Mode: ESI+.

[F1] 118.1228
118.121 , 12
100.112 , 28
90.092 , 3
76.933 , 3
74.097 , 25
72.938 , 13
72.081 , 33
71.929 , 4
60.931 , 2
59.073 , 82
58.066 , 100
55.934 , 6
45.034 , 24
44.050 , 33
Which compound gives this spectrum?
[M+H]+ of C6H15NO, probably N,N-Diethylethanolamine, CCN(CC)CCO. Class: Organonitrogen compounds. Estimated probability 0.79.
Candidates for C6H15NO [M+H]+, with the chance of each: N,N-Diethylethanolamine, CCN(CC)CCO: 79% | not listed: 21%
Peak formulas, by exact mass: m/z 118.121 C6H16NO+ (precursor) | m/z 100.112 C6H14N+ | m/z 74.097 C4H12N+ | m/z 72.081 C4H10N+ | m/z 58.066 C3H8N+ | m/z 45.034 C2H5O+ | m/z 44.050 C2H6N+

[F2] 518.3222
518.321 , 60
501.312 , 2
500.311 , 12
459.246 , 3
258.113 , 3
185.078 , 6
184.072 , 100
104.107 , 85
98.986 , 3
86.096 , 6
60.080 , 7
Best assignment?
Ion C26H49NO7P+, likely [M+H]+ of C26H48NO7P; structure open. Class: Glycerophospholipids. Estimated probability 0.89.
Peak formulas, by exact mass: m/z 518.321 C26H49NO7P+ (precursor) | m/z 500.311 C26H47NO6P+ | m/z 184.072 C5H15NO4P+ | m/z 104.107 C5H14NO+ | m/z 86.096 C5H12N+ | m/z 60.080 C3H10N+

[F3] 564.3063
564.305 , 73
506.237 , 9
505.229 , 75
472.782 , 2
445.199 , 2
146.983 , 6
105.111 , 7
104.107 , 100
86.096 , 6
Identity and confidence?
Probably LPC 20:5, C28H48NO7P, as [M+Na]+. Estimated probability 0.71.
Peak formulas, by exact mass: m/z 564.305 C28H48NNaO7P+ (precursor) | m/z 505.229 C25H39NaO7P+ | m/z 146.983 C4H4O4P+ | m/z 104.107 C5H14NO+ | m/z 86.096 C5H12N+

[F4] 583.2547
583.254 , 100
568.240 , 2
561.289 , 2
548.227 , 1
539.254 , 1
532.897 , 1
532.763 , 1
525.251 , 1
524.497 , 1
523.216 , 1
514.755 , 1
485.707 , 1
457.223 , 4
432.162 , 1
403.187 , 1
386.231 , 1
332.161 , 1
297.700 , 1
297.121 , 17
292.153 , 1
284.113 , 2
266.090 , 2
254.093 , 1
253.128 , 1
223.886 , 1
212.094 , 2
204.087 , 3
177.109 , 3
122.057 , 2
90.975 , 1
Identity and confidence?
Ion C33H35N4O6+, likely [M+H]+ of C33H34N4O6; structure open. Estimated probability 0.71.
Peak formulas, by exact mass: m/z 583.254 C33H35N4O6+ (precursor) | m/z 525.251 C31H33N4O4+ | m/z 457.223 C27H29N4O3+ | m/z 297.121 C17H17N2O3+ | m/z 292.153 C16H22NO4+ | m/z 284.113 C13H18NO6+ | m/z 204.087 C8H14NO5+

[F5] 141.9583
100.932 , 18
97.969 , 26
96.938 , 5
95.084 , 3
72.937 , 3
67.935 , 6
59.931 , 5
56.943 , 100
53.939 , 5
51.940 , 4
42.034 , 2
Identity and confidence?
Reads as inorganic or metal-containing ion. Estimated probability 0.80.

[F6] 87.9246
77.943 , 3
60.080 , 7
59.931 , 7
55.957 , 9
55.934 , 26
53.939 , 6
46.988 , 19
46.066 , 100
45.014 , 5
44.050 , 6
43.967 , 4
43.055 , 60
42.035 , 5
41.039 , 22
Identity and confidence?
Unassigned.

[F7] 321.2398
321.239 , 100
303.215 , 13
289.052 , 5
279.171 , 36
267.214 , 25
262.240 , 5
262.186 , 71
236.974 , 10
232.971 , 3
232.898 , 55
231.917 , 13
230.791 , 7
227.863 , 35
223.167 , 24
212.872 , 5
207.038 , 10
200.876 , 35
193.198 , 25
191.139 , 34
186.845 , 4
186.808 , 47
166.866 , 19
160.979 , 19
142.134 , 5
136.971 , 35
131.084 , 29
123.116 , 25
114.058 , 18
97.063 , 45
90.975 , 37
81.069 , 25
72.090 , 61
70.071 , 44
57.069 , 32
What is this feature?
Fragments with one fitting formula: 81.069 C6H9+, 57.069 C4H9+.

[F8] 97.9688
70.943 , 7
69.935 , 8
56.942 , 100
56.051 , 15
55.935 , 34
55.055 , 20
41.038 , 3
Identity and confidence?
Reads as inorganic or metal-containing ion. Estimated probability 0.80.

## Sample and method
Organism: Homo sapiens
MS platform: 6545 Q-TOF LC/MS
Study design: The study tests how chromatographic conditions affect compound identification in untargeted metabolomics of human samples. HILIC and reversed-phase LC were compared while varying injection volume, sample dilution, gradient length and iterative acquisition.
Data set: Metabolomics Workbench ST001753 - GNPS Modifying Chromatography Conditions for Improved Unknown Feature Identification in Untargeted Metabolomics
